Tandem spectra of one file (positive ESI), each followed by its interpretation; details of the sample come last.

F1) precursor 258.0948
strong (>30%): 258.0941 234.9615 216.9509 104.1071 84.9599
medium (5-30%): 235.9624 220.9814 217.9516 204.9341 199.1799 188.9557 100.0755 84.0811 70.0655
Tentative composition C9H17NNaO6+. This ion alone may not settle the call. Some main peaks are unassigned, so the spectrum may be mixed. Elutes at 0.3 min.

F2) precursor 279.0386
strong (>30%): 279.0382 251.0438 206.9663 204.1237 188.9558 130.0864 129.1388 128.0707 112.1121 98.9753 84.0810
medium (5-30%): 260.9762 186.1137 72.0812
Likely metal adduct ion. Elutes at 0.3 min.

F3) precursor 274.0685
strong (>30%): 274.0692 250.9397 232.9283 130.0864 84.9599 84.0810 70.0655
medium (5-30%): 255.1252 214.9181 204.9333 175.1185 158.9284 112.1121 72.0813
Low-mass fragments fit 130.0864 C6H12NO2+, 84.0810 C5H10N+, 72.0813 C4H10N+, 70.0655 C4H8N+. No confident formula. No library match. Elutes at 0.3 min.

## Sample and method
Species: Rattus norvegicus
MS platform: Q Exactive
Preparation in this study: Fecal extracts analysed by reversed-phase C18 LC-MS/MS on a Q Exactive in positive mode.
This injection: material: feces; treatment: control diet; setting: chronic disruption of rhythms
Dataset: ONR Primary - Rat - fecal
